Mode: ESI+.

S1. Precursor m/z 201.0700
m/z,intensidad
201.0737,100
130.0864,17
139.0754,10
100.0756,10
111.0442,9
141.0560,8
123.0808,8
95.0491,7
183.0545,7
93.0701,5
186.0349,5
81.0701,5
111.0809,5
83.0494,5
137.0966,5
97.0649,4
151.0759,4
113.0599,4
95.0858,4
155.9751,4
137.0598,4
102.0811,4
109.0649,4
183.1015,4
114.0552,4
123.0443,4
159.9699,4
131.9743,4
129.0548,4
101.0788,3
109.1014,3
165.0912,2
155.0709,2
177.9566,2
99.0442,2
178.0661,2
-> Fragments with one fitting formula: 151.0759 C9H11O2+, 137.0966 C9H13O+, 123.0808 C8H11O+, 123.0443 C7H7O2+, 114.0552 C5H8NO2+, 113.0599 C6H9O2+, 111.0809 C7H11O+, 111.0442 C6H7O2+, 109.1014 C8H13+, 109.0649 C7H9O+, 100.0756 C5H10NO+, 99.0442 C5H7O2+, 97.0649 C6H9O+, 95.0858 C7H11+, 95.0491 C6H7O+, 93.0701 C7H9+, 83.0494 C5H7O+, 81.0701 C6H9+. Tentative formulas, best first: C8H13N2O2S+ 0.09. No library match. Retention 1.4 min.

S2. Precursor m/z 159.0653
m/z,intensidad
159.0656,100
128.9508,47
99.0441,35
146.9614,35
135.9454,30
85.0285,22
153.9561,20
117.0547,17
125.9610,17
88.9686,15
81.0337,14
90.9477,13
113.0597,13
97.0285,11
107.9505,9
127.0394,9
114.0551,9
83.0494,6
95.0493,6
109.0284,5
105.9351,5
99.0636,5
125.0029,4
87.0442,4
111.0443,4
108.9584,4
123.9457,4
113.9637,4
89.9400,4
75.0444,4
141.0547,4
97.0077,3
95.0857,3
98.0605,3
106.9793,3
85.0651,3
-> Likely formula C7H10O4 ([M+H]+, ion C7H11O4+). Retention 1.4 min.

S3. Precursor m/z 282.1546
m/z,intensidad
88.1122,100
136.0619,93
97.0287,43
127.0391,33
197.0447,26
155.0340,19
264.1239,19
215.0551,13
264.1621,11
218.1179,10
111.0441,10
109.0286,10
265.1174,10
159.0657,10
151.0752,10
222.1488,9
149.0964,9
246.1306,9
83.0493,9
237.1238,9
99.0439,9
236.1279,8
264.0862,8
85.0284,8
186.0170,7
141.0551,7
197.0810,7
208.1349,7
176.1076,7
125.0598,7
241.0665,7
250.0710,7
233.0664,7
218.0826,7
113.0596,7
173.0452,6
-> Tentative composition C11H24NO7+. Confidence 0.53. Retention 1.3 min.
Annotated peaks: 197.0810: C10H13O4+; 155.0340: C7H7O4+; 151.0752: C9H11O2+; 149.0964: C10H13O+; 141.0551: C7H9O3+; 127.0391: C6H7O3+; 125.0598: C7H9O2+; 113.0596: C6H9O2+; 111.0441: C6H7O2+; 109.0286: C6H5O2+; 99.0439: C5H7O2+; 97.0287: C5H5O2+; 88.1122: C5H14N+; 85.0284: C4H5O2+; 83.0493: C5H7O+

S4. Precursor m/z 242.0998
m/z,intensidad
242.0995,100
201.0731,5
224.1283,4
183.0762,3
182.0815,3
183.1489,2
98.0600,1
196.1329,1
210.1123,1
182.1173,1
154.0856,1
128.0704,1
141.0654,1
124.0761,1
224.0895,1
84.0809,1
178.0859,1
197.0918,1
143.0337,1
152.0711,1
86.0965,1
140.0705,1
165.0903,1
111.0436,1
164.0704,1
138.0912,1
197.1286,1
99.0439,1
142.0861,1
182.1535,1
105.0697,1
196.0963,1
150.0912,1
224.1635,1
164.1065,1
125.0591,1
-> Tentative composition C9H17NNaO5+. A better scan would help confirm this. Confidence 0.78. Retention 1.4 min.
Annotated peaks: 242.0995: C9H17NNaO5+ (precursor); 224.0895: C9H15NNaO4+; 201.0731: C7H14NaO5+; 182.0815: C9H12NO3+; 164.0704: C9H10NO2+; 154.0856: C8H12NO2+; 152.0711: C8H10NO2+; 150.0912: C9H12NO+; 143.0337: C6H7O4+; 142.0861: C7H12NO2+; 140.0705: C7H10NO2+; 138.0912: C8H12NO+; 128.0704: C6H10NO2+; 125.0591: C7H9O2+; 124.0761: C7H10NO+; 111.0436: C6H7O2+; 105.0697: C8H9+; 99.0439: C5H7O2+; 98.0600: C5H8NO+; 86.0965: C5H12N+; 84.0809: C5H10N+

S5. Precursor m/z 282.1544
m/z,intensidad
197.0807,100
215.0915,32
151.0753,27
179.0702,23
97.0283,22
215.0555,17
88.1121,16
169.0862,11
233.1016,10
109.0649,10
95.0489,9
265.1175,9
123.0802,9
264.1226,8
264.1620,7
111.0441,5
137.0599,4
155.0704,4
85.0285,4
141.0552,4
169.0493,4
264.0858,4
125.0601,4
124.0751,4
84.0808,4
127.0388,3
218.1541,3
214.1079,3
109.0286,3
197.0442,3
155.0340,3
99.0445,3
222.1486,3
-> Tentative composition C11H24NO7+. Confidence 0.76. Retention 1.4 min.
Annotated peaks: 233.1016: C10H17O6+; 215.0915: C10H15O5+; 197.0807: C10H13O4+; 179.0702: C10H11O3+; 169.0862: C9H13O3+; 155.0704: C8H11O3+; 151.0753: C9H11O2+; 137.0599: C8H9O2+; 123.0802: C8H11O+; 111.0441: C6H7O2+; 109.0649: C7H9O+; 97.0283: C5H5O2+; 95.0489: C6H7O+; 85.0285: C4H5O2+

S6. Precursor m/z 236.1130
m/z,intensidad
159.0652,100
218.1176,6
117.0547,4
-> Likely triacetin, CC(=O)OCC(COC(C)=O)OC(C)=O (C9H14O6, [M+NH4]+). Confidence 0.79. Retention 1.4 min.
Annotated peaks: 159.0652: C7H11O4+; 117.0547: C5H9O3+
Candidates for C9H14O6 [M+NH4]+, with the chance of each: triacetin, CC(=O)OCC(COC(C)=O)OC(C)=O: 79%; 1,1-diacetyloxypropan-2-yl acetate, CC(=O)OC(C)C(OC(C)=O)OC(C)=O: 4%; something else: 17%

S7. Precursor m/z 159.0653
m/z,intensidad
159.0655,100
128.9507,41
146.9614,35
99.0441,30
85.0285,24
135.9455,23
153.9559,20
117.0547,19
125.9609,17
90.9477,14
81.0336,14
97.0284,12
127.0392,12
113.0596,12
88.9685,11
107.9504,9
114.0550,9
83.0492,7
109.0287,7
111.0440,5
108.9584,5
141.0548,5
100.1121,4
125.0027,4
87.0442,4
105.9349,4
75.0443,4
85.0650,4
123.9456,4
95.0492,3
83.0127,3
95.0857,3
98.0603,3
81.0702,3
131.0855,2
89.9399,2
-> Likely formula C7H10O4 ([M+H]+, ion C7H11O4+). Retention 1.3 min.

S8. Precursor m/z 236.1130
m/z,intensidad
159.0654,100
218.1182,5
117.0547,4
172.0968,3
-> Likely triacetin, CC(=O)OCC(COC(C)=O)OC(C)=O (C9H14O6, [M+NH4]+). Confidence 0.80. Retention 1.3 min.
Annotated peaks: 159.0654: C7H11O4+; 117.0547: C5H9O3+
Candidates for C9H14O6 [M+NH4]+, with the chance of each: triacetin, CC(=O)OCC(COC(C)=O)OC(C)=O: 80%; 1,1-diacetyloxypropan-2-yl acetate, CC(=O)OC(C)C(OC(C)=O)OC(C)=O: 4%; something else: 16%

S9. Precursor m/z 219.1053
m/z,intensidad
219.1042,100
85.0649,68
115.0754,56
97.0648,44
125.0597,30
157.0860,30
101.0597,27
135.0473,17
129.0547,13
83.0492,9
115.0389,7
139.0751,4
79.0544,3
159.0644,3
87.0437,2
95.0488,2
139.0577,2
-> Tentative composition C10H19O3S+. A better scan would help confirm this. Confidence 0.86. Retention 1.3 min.
Annotated peaks: 219.1042: C10H19O3S+ (precursor); 157.0860: C8H13O3+; 139.0751: C8H11O2+; 135.0473: C5H11O2S+; 129.0547: C6H9O3+; 125.0597: C7H9O2+; 115.0754: C6H11O2+; 115.0389: C5H7O3+; 101.0597: C5H9O2+; 97.0648: C6H9O+; 85.0649: C5H9O+; 83.0492: C5H7O+; 79.0544: C6H7+

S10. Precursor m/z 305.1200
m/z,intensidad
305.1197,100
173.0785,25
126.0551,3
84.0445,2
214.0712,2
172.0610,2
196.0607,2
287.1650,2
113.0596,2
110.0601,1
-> Mass differences fit C5H8O4 to 173.0785. Fragments with one fitting formula: 113.0596 C6H9O2+, 84.0445 C4H6NO+. Formula: undetermined. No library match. Retention 1.3 min.

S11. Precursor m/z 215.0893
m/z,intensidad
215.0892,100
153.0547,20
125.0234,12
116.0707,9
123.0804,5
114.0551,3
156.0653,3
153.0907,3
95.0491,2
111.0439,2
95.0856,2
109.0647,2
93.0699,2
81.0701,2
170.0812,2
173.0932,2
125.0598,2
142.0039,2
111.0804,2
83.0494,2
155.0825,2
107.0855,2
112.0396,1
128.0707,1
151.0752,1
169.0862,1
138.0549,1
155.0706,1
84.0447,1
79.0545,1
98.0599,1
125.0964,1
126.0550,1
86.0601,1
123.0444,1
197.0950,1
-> Tentative composition C8H16NaO5+. Retention 1.2 min.

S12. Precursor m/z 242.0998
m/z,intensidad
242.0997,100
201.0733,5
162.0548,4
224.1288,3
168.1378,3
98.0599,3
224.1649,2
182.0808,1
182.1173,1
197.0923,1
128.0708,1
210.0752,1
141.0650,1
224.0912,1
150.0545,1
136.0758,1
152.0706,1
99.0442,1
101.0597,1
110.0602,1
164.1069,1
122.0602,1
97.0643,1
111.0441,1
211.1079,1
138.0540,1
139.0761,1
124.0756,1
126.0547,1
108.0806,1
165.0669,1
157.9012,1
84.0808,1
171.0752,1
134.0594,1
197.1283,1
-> Tentative composition C9H17NNaO5+. Confidence 0.54. Retention 1.3 min.
Annotated peaks: 242.0997: C9H17NNaO5+ (precursor); 201.0733: C7H14NaO5+; 182.0808: C9H12NO3+; 152.0706: C8H10NO2+; 150.0545: C8H8NO2+; 139.0761: C8H11O2+; 136.0758: C8H10NO+; 134.0594: C8H8NO+; 128.0708: C6H10NO2+; 126.0547: C6H8NO2+; 124.0756: C7H10NO+; 122.0602: C7H8NO+; 111.0441: C6H7O2+; 110.0602: C6H8NO+; 108.0806: C7H10N+; 101.0597: C5H9O2+; 99.0442: C5H7O2+; 98.0599: C5H8NO+; 97.0643: C6H9O+; 84.0808: C5H10N+

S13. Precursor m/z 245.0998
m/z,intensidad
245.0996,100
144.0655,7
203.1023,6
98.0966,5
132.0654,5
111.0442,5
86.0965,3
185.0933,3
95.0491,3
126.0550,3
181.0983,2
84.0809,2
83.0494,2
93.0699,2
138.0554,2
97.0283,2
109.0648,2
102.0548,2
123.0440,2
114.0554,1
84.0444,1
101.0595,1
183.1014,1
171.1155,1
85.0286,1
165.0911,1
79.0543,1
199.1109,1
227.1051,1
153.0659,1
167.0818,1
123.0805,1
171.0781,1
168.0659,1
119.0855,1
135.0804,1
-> Fragments with one fitting formula: 168.0659 C8H10NO3+, 167.0818 C8H11N2O2+, 153.0659 C7H9N2O2+, 138.0554 C7H8NO2+, 135.0804 C9H11O+, 126.0550 C6H8NO2+, 119.0855 C9H11+, 114.0554 C5H8NO2+, 109.0648 C7H9O+, 102.0548 C4H8NO2+, 101.0595 C5H9O2+, 98.0966 C6H12N+, 95.0491 C6H7O+, 93.0699 C7H9+, 86.0965 C5H12N+, 84.0809 C5H10N+, 84.0444 C4H6NO+, 83.0494 C5H7O+, 79.0543 C6H7+. Possible markers: 86.0965 (leucine or isoleucine immonium), 84.0809 (lysine or pipecolate immonium), 84.0444 (glutamate or glutamine fragment). Formula: undetermined. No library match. Retention 1.3 min.

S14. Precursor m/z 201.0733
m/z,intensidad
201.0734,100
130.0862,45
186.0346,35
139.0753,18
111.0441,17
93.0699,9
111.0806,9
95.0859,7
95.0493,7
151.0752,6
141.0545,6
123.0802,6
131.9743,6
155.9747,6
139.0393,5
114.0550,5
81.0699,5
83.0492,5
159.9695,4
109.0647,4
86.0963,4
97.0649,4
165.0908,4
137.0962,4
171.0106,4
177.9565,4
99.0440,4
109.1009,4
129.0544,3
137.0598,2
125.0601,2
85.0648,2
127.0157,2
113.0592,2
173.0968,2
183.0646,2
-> Tentative composition C7H14NaO5+. Retention 1.3 min.

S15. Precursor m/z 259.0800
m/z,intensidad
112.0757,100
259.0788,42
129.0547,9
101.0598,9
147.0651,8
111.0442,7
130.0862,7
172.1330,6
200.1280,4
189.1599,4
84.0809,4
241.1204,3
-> Fragments with one fitting formula: 129.0547 C6H9O3+, 112.0757 C6H10NO+, 111.0442 C6H7O2+, 101.0598 C5H9O2+. Tentative formulas, best first: C10H12N4NaO3+ 0.09. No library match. Retention 1.4 min.

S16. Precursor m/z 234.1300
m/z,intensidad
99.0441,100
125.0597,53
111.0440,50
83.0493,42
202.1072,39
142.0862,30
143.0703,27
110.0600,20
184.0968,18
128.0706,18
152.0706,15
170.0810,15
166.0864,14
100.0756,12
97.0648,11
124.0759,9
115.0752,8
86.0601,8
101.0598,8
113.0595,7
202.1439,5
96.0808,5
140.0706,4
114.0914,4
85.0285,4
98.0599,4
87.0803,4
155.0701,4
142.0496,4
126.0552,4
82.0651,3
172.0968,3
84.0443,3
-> Fragments with one fitting formula: 96.0808 C6H10N+. Formula: undetermined. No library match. Retention 1.4 min.

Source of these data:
Source given for the study: environmental samples
Acquired on: Q Exactive
Material: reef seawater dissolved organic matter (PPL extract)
Extract: solid-phase extraction (PPL)
Setting: coral reef, Moorea
Dataset: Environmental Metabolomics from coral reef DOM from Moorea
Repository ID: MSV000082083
